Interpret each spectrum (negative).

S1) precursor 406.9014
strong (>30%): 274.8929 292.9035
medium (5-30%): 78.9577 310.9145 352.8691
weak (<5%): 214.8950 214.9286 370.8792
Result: Reads as inorganic or metal-containing ion. Eluted at 14.1 min. Collision energy 35.

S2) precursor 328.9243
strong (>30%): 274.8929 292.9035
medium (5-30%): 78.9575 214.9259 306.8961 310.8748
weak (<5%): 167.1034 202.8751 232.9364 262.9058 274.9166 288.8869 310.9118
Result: Reads as inorganic or metal-containing ion. Eluted at 14.1 min. Collision energy 35.

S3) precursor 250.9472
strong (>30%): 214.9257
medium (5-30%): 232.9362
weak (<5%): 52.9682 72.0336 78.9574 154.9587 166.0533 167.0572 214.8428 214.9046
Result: Reads as inorganic or metal-containing ion. Eluted at 14.2 min. Collision energy 35.

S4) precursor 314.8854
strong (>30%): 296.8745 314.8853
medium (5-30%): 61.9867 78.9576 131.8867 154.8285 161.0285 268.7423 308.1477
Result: Reads as inorganic or metal-containing ion. This scan alone may not settle the call. Eluted at 14.3 min. Collision energy 35.

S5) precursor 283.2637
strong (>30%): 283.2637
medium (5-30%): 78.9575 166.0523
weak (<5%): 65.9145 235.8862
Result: Composition C18H35O2-; not identified further. Eluted at 14.3 min. Collision energy 35.

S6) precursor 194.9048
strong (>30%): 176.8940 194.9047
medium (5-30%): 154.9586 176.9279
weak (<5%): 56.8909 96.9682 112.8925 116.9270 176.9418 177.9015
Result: Reads as inorganic or metal-containing ion. Eluted at 14.4 min. Collision energy 35.

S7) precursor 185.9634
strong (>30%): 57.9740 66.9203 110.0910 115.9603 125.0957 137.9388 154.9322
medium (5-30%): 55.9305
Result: Reads as inorganic or metal-containing ion. Eluted at 14.4 min. Collision energy 35.

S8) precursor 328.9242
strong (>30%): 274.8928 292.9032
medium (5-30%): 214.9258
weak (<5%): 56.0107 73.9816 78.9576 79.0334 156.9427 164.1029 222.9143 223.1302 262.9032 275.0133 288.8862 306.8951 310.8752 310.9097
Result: Reads as inorganic or metal-containing ion. Eluted at 14.5 min. Collision energy 35.

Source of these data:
Sample origin: Mus musculus
Instrument: Thermo Q Exactive Orbitrap
Material: fetal brain
Health: normal pregnancy (euglycemic)
Time: embryonic day 18
Genotype: wild type dam
Treatment: 13C-glucose infusion of dam for 3 hours
Sample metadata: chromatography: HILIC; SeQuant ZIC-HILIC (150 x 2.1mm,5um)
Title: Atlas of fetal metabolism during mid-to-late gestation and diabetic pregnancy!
